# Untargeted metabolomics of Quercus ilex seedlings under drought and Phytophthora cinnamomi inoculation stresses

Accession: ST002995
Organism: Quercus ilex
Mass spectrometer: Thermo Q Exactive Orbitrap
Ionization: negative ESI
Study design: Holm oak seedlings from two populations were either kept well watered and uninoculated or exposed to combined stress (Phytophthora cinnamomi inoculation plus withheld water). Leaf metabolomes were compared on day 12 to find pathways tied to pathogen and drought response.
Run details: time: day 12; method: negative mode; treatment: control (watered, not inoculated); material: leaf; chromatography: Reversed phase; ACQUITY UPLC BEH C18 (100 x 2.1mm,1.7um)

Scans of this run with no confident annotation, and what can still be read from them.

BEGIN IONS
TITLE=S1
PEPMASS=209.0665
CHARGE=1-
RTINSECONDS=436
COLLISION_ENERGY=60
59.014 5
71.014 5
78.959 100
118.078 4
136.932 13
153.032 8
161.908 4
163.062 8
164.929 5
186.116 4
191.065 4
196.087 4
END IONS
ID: Best ion formula, uncertain: C7H13O7-. Some main peaks are unassigned, so the spectrum may be mixed.

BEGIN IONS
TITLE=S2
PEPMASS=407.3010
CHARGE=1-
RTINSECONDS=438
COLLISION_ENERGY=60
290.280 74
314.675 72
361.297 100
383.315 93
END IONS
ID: Best ion formula, uncertain: C21H43O7-.

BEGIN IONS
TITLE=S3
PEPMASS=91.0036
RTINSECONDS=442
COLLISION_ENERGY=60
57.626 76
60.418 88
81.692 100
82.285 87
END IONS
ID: Best ion formula, uncertain: C2H3O4-. A better scan would help confirm this.

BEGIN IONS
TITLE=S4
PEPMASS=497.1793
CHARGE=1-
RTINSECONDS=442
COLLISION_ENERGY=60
71.014 58 C3H3O2-
83.097 45
98.993 51
140.876 46
167.035 56 C8H7O4-
167.107 100 C10H15O2-
END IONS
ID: Ion C21H34ClO11-, likely [M+Cl]- of C21H34O11; structure open. Another ion of the same compound would help confirm this.

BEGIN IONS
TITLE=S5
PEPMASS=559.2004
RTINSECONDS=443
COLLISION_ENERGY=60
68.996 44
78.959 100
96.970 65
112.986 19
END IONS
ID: Composition C23H36NaO14-; not identified further. Another ion of the same compound would help confirm this. Some main peaks are unassigned, so the spectrum may be mixed. The spectrum may be mixed.

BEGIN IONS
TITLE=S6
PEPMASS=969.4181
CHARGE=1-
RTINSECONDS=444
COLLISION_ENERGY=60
71.014 41 C3H3O2-
89.025 64 C3H5O3-
90.074 4
93.034 8 C6H5O-
101.024 18 C4H5O3-
101.031 5
113.024 7 C5H5O3-
121.030 37 C7H5O2-
125.024 15 C6H5O3-
131.035 21 C5H7O4-
149.046 34 C5H9O5-
163.077 7 C10H11O2-
167.108 78 C10H15O2-
179.071 100 C10H11O3-
191.057 13 C7H11O6-
191.103 5
238.947 5
242.780 5
293.090 14
END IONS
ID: Tentatively COC1CC(C2OC3CC(O)CC(OC4OC(CO)C(O)C(O)C4O)C3CC2OC2OC(COC(=O)C=CC3CCC(O)C(O)C3)C(O)C(O)C2OC2OC(CO)C(O)C(O)C2O)CCC1O or a related isomer (C43H70O24, [M-H]-).

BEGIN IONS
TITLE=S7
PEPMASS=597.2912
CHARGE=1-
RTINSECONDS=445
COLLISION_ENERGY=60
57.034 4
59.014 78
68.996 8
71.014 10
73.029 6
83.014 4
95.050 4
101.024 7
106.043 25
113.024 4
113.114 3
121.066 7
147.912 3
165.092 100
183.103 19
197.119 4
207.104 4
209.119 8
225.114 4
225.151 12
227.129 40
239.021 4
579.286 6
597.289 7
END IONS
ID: By mass alone: 165.092 C10H13O2-, 121.066 C8H9O-, 101.024 C4H5O3-, 73.029 C3H5O2-, 71.014 C3H3O2-, 59.014 C2H3O2-. No formula scored well. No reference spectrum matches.

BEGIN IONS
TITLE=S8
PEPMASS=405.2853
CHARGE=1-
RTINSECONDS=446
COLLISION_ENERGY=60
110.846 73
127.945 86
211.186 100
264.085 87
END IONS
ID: Best ion formula, uncertain: C21H41O7-. A better scan would help confirm this. Some main peaks are unassigned, so the spectrum may be mixed.

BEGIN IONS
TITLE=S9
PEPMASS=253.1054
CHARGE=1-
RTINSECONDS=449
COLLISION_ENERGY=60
59.014 100 C2H3O2-
108.991 5 C3H2NaO3-
116.929 4
185.118 59 C10H17O3- (CHNaO2 lost)
END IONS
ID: Ion C11H18NaO5-, likely [M-H+HCOONa]- of C10H18O3; structure open. Another ion of the same compound would help confirm this.

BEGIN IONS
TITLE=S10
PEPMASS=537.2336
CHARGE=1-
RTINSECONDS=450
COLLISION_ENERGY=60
57.035 90 C3H5O-
59.014 17 C2H3O2-
68.996 23
71.014 10 C3H3O2-
85.029 10 C4H5O2-
92.893 8
112.985 12
121.030 15 C7H5O2-
163.077 89 C10H11O2-
180.079 20 C10H12O3-•
183.103 100 C10H15O3-
190.027 12 C10H6O4-•
312.128 10
END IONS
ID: Best ion formula, uncertain: C27H37O11-.

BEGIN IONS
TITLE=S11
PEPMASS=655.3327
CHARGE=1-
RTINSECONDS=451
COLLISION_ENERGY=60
57.035 4
59.014 100 C2H3O2-
71.014 13 C3H3O2-
73.030 8 C3H5O2-
85.030 4 C4H5O2-
89.025 7 C3H5O3-
100.934 32
101.025 5 C4H5O3-
113.024 5 C5H5O3-
115.921 7
130.944 9
138.069 4
151.077 3
152.084 4
153.092 17 C9H13O2-
161.045 4
205.123 11 C13H17O2-
207.139 4
209.119 5 C12H17O3-
223.134 4 C13H19O3-
225.151 12 C13H21O3-
227.129 50 C12H19O4-
287.151 4 C14H23O6-
367.178 3
385.189 4
637.323 6 C33H49O12- (H2O lost)
655.335 20 C33H51O13- (precursor)
END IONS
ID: Best ion formula, uncertain: C33H51O13-.

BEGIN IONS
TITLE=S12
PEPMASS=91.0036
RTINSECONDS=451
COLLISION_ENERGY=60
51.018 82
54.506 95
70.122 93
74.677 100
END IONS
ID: Best ion formula, uncertain: C2H3O4-. A better scan would help confirm this. Some main peaks are unassigned, so the spectrum may be mixed.

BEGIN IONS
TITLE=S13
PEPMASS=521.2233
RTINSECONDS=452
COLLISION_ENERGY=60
58.991 11
59.014 88 C2H3O2-
60.987 25
68.996 87
71.014 58 C3H3O2-
72.993 3
73.029 11 C3H5O2-
83.014 5 C4H3O2-
85.030 17 C4H5O2-
87.009 7 C3H3O3-
89.025 43 C3H5O3-
95.014 3
101.025 35 C4H5O3-
112.986 100
113.025 17 C5H5O3-
119.035 22 C4H7O4-
125.025 6 C6H5O3-
131.035 7 C5H7O4-
143.035 13 C6H7O4-
152.978 21
154.974 56
161.046 9 C6H9O5-
163.061 33 C6H11O5-
167.108 43 C10H15O2-
179.057 28 C6H11O6-
181.124 5 C11H17O2-
191.108 13 C12H15O2-
209.118 6 C12H17O3-
221.120 4
222.189 3
248.961 19
325.114 65 C12H21O10-
348.315 3
END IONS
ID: Ion C23H37O13-, likely [M+HCOO]- of C22H36O11; structure open.
Candidates for C22H36O11 [M+HCOO]-, with the chance of each: CC(C)=CCCC(C)=CC(=O)OC1OC(COC2OC(C)C(O)C(O)C2O)C(O)C(O)C1O, p=0.23 | none of these, p=0.77

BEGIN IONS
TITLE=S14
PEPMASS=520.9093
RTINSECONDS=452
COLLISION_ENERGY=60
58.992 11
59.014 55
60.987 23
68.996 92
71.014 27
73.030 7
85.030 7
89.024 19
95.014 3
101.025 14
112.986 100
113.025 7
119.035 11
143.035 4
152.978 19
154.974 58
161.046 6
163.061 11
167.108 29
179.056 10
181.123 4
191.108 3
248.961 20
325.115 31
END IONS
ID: Reads as inorganic or metal-containing ion. A better scan would help confirm this. The spectrum may be mixed.

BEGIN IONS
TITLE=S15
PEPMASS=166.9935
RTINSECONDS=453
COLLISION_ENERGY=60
58.992 13
68.996 100 CF3- (C2HF3O lost)
73.007 18
108.022 3
112.986 32
END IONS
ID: [M-H]- of C3H2F6O, probably Hexafluoro-2-propanol, OC(C(F)(F)F)C(F)(F)F.
Candidates for C3H2F6O [M-H]-, with the chance of each: Hexafluoro-2-propanol, OC(C(F)(F)F)C(F)(F)F, p=0.72 | none of these, p=0.28

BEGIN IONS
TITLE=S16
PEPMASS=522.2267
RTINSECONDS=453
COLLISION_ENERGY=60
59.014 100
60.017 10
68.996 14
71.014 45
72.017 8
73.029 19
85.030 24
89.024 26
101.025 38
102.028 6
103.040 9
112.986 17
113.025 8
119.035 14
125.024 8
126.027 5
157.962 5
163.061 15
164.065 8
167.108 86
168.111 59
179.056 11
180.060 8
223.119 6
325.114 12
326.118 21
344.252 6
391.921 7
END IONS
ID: Ion C23H37O13-, likely [M+HCOO]- of C22H36O11; structure open. What was isolated is the M+1 isotope of that ion.
